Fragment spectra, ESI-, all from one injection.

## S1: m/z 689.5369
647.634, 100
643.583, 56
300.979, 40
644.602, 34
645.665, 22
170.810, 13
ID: Reads as inorganic or metal-containing ion. It comes off at 9.1 min. CE 28.

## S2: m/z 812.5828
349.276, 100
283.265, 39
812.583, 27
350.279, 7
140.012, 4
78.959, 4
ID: C45H83NO9P-; most likely C45H84NO9P as [M-H]-. No structure assigned. It comes off at 9.0 min. CE 28.
Chance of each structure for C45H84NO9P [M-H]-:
- CCCCCCCCCCCCCCCCCC(=O)OCC(COP(=O)(O)OCCN)OC(=O)CCCCCCCCCCc1oc(CCCCC)c(C)c1C (in silico), p=16%
- other, p=84%
Annotated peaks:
- 78.959 O3P-
- 140.012 C2H7NO4P-
- 283.265 C18H35O2-
- 349.276 C22H37O3-
- 812.583 C45H83NO9P- precursor

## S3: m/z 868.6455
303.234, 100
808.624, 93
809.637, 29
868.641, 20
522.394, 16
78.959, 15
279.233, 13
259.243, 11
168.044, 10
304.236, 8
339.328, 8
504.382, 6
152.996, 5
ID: A weak lead: PC O-40:4, C48H90NO7P, [M+HCOO]-. It comes off at 9.1 min. CE 28.
Annotated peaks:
- 78.959 O3P-
- 152.996 C3H6O5P-
- 168.044 C4H11NO4P-
- 259.243 C19H31-
- 279.233 C18H31O2-
- 303.234 C20H31O2-
- 339.328 C22H43O2-
- 504.382 C27H55NO5P-
- 522.394 C27H57NO6P-
- 808.624 C47H87NO7P- loss of C2H4O2
- 868.641 C49H91NO9P- precursor

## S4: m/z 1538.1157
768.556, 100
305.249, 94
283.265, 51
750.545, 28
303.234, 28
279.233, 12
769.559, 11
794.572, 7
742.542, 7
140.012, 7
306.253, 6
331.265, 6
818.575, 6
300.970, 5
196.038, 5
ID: Tentative composition C86H159N2O16P2-. Another ion of the same compound would help confirm this. It comes off at 8.9 min. CE 28.
Annotated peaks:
- 140.012 C2H7NO4P-
- 196.038 C5H11NO5P-
- 279.233 C18H31O2-
- 283.265 C18H35O2-
- 303.234 C20H31O2-
- 305.249 C20H33O2-
- 331.265 C22H35O2-

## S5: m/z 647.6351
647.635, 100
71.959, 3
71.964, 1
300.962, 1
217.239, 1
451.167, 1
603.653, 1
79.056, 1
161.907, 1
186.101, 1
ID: Reads as inorganic or metal-containing ion. It comes off at 8.9 min. CE 28.

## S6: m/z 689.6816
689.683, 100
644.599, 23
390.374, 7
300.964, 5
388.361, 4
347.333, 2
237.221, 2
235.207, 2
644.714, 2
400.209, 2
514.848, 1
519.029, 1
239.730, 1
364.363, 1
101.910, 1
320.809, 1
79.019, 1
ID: Reads as inorganic or metal-containing ion. A better scan would help confirm this. It comes off at 9.2 min. CE 28.

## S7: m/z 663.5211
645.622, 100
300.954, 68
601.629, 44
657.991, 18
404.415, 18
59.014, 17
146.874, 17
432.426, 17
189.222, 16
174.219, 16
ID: Reads as inorganic or metal-containing ion. A better scan would help confirm this. It comes off at 9.0 min. CE 28.

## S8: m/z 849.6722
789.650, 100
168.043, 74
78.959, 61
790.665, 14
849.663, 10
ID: Probably SM 40:0;O3, C45H93N2O7P, as [M+HCOO]-. It comes off at 9.1 min. CE 28.
Annotated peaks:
- 78.959 O3P-
- 168.043 C4H11NO4P-
- 789.650 C44H90N2O7P- loss of C2H4O2
- 849.663 C46H94N2O9P- precursor

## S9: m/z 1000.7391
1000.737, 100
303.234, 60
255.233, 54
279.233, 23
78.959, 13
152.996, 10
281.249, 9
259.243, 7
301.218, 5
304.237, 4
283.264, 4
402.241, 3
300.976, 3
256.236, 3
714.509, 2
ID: C59H103NO9P-; most likely C59H104NO9P as [M-H]-. No structure assigned. It comes off at 9.2 min. CE 28.
Chance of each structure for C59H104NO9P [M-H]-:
- CCC=CCC=CCC=CCC=CCCCCCCC(=O)OC(COC(=O)CCCCCCCCCCCCCCC)COP(=O)(O)OCCNC(=O)CCCCCCCC=CCC=CCCCCC, p=28%
- CCC=CCC=CCC=CCC=CCCCCCCC(=O)OCC(COP(=O)(O)OCCNC(=O)CCCCCCCC=CCC=CCCCCC)OC(=O)CCCCCCCCCCCCCCC, p=9%
- CCCCCC=CCC=CCC=CCC=CCCCC(=O)NCCOP(=O)(O)OCC(COC(=O)CCCCCCCCCCCCCCC)OC(=O)CCCCCCCC=CCC=CCCCCC, p=5%
- other, p=58%
Annotated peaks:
- 78.959 O3P-
- 152.996 C3H6O5P-
- 255.233 C16H31O2-
- 259.243 C19H31-
- 279.233 C18H31O2-
- 281.249 C18H33O2-
- 283.264 C18H35O2-
- 300.976 C10H6O9P-
- 301.218 C20H29O2-
- 303.234 C20H31O2-
- 402.241 C20H37NO5P-
- 714.509 C39H73NO8P-
- 1000.737 C59H103NO9P- precursor

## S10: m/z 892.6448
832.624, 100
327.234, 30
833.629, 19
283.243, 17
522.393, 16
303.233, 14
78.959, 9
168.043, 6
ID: Probably PC O-42:6, C50H90NO7P, as [M+HCOO]-. It comes off at 9.0 min. CE 28.
Annotated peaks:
- 78.959 O3P-
- 168.043 C4H11NO4P-
- 283.243 C21H31-
- 303.233 C20H31O2-
- 327.234 C22H31O2-
- 522.393 C27H57NO6P-
- 832.624 C49H87NO7P- loss of C2H4O2

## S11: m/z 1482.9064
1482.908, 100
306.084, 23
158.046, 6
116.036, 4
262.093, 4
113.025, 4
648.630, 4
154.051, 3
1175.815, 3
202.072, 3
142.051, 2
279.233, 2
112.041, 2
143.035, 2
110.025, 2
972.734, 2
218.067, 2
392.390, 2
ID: [M-H]- of C73H133N3O27; a weak lead is CCCCCCCCCCCCCC=CC(O)C(COC1OC(CO)C(OC2OC(CO)C(OC3OC(CO)C(O)C(O)C3NC(C)=O)C(OC3(C(=O)O)CC(O)C(NC(=O)CO)C(C(O)C(O)CO)O3)C2O)C(O)C1O)NC(=O)CCCCCCCCCCCCCCCCCCCCCCC or something close to it. A better scan would help confirm this. It comes off at 9.0 min. CE 28.
Chance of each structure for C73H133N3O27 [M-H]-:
- CCCCCCCCCCCCCC=CC(O)C(COC1OC(CO)C(OC2OC(CO)C(OC3OC(CO)C(O)C(O)C3NC(C)=O)C(OC3(C(=O)O)CC(O)C(NC(=O)CO)C(C(O)C(O)CO)O3)C2O)C(O)C1O)NC(=O)CCCCCCCCCCCCCCCCCCCCCCC, p=14%
- other, p=86%
Annotated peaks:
- 110.025 C5H4NO2-
- 112.041 C5H6NO2-
- 113.025 C5H5O3-
- 116.036 C4H6NO3-
- 142.051 C6H8NO3-
- 143.035 C6H7O4-
- 154.051 C7H8NO3-
- 158.046 C6H8NO4-
- 202.072 C8H12NO5-
- 218.067 C8H12NO6-
- 262.093 C10H16NO7-
- 279.233 C18H31O2-
- 306.084 C11H16NO9-
- 392.390 C26H50NO-
- 1175.815 C62H115N2O18-
- 1482.908 C73H132N3O27- precursor

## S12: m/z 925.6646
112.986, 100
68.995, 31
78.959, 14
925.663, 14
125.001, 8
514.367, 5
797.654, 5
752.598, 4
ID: Tentative composition C49H95N2NaO10P-. Another ion of the same compound would help confirm this. It comes off at 9.2 min. CE 28.
Annotated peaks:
- 78.959 O3P-
- 112.986 C2H2NaO4-
- 514.367 C28H53NO5P-
- 925.663 C49H95N2NaO10P- precursor

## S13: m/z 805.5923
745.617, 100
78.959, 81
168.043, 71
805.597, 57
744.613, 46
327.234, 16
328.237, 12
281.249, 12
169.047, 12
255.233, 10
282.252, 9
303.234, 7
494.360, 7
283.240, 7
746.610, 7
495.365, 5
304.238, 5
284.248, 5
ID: Tentative composition C47H83NO7P-. The selected precursor is its M+1 isotope peak. The spectrum may be mixed. It comes off at 9.0 min. CE 28.

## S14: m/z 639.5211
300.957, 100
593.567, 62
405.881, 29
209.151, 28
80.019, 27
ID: Reads as inorganic or metal-containing ion. A better scan would help confirm this. It comes off at 9.1 min. CE 28.

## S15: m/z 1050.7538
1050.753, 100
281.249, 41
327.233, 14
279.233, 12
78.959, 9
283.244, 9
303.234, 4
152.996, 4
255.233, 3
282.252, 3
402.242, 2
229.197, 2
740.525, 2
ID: Tentative composition C63H105NO9P-. It comes off at 9.1 min. CE 28.
Annotated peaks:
- 78.959 O3P-
- 152.996 C3H6O5P-
- 229.197 C17H25-
- 255.233 C16H31O2-
- 279.233 C18H31O2-
- 281.249 C18H33O2-
- 283.244 C21H31-
- 303.234 C20H31O2-
- 327.233 C22H31O2-
- 402.242 C20H37NO5P-
- 1050.753 C63H105NO9P- precursor

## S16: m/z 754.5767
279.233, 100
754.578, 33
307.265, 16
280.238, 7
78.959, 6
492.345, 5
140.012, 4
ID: Probably PE O-38:3, C43H82NO7P, as [M-H]-. It comes off at 9.2 min. CE 28.
Annotated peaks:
- 78.959 O3P-
- 140.012 C2H7NO4P-
- 279.233 C18H31O2-
- 307.265 C20H35O2-
- 492.345 C25H51NO6P-
- 754.578 C43H81NO7P- precursor

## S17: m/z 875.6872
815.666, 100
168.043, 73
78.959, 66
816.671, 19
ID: Probably SM 42:1;O3, C47H95N2O7P, as [M+HCOO]-. It comes off at 9.0 min. CE 28.
Annotated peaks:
- 78.959 O3P-
- 168.043 C4H11NO4P-
- 815.666 C46H92N2O7P- loss of C2H4O2

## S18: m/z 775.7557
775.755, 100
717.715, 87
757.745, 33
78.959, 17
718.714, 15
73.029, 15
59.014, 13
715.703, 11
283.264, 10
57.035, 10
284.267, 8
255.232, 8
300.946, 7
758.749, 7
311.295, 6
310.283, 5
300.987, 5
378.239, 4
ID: Tentative composition C51H99O4-. It comes off at 9.2 min. CE 28.
Annotated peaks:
- 57.035 C3H5O-
- 59.014 C2H3O2-
- 73.029 C3H5O2-
- 255.232 C16H31O2-
- 283.264 C18H35O2-
- 717.715 C48H93O3- loss of C3H6O
- 757.745 C51H97O3- loss of H2O
- 775.755 C51H99O4- precursor

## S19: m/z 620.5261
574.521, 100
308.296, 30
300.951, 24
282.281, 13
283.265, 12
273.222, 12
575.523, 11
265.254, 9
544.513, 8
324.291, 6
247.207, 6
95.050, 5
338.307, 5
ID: Tentative composition C38H70NO5-. It comes off at 8.9 min. CE 28.
Annotated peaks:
- 95.050 C6H7O-
- 247.207 C17H27O-
- 265.254 C18H33O-
- 273.222 C19H29O-
- 282.281 C18H36NO-
- 283.265 C18H35O2-
- 308.296 C20H38NO-
- 324.291 C20H38NO2-
- 338.307 C21H40NO2-
- 574.521 C37H68NO3- loss of CH2O2

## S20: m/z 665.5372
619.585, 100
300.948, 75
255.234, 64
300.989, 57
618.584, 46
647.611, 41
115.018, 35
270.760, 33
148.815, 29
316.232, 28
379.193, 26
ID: Tentative composition C40H73O7-. Much of the strong signal is not assigned to this ion. It comes off at 9.1 min. CE 28.

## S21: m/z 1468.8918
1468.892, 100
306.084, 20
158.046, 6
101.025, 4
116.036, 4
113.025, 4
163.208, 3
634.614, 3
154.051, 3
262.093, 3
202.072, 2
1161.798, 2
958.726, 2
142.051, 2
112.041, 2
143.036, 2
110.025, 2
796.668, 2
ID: Low-mass fragments fit 158.046 C6H8NO4-, 154.051 C7H8NO3-, 142.051 C6H8NO3-, 116.036 C4H6NO3-, 113.025 C5H5O3-, 112.041 C5H6NO2-, 110.025 C5H4NO2-, 101.025 C4H5O3-. It comes off at 8.9 min. CE 28.

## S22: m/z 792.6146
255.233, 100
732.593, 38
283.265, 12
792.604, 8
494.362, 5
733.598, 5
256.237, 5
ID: A weak lead: PC O-34:0, C42H86NO7P, [M+HCOO]-. It comes off at 9.1 min. CE 28.
Annotated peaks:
- 255.233 C16H31O2-
- 283.265 C18H35O2-
- 494.362 C25H53NO6P-
- 732.593 C41H83NO7P- loss of C2H4O2

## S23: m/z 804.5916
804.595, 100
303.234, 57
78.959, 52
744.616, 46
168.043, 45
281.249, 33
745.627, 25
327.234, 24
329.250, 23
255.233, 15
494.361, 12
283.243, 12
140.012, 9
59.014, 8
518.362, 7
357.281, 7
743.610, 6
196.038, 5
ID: Probably PE O-42:6, C47H84NO7P, as [M-H]-. It comes off at 9.1 min. CE 28.
Annotated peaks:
- 59.014 C2H3O2-
- 78.959 O3P-
- 140.012 C2H7NO4P-
- 168.043 C4H11NO4P-
- 196.038 C5H11NO5P-
- 255.233 C16H31O2-
- 281.249 C18H33O2-
- 283.243 C21H31-
- 303.234 C20H31O2-
- 327.234 C22H31O2-
- 329.250 C22H33O2-
- 357.281 C24H37O2-
- 494.361 C25H53NO6P-
- 518.362 C27H53NO6P-
- 804.595 C47H83NO7P- precursor

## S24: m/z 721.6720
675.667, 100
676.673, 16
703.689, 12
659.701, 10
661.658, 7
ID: Tentative composition C46H89O5-. It comes off at 9.1 min. CE 28.
Annotated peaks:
- 675.667 C45H87O3- loss of CH2O2

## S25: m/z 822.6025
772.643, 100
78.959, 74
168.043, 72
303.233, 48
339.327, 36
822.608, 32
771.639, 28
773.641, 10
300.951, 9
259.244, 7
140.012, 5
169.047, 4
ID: Composition C47H85NO8P-; not identified further. The spectrum may be mixed. It comes off at 9.2 min. CE 28.
Annotated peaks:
- 78.959 O3P-
- 140.012 C2H7NO4P-
- 168.043 C4H11NO4P-
- 259.244 C19H31-
- 303.233 C20H31O2-
- 339.327 C22H43O2-
- 822.608 C47H85NO8P- precursor

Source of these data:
Sample origin: Mus musculus
MS platform: Thermo Q Exactive HF hybrid Orbitrap
Medium: standard chow diet
Material: liver
Dataset: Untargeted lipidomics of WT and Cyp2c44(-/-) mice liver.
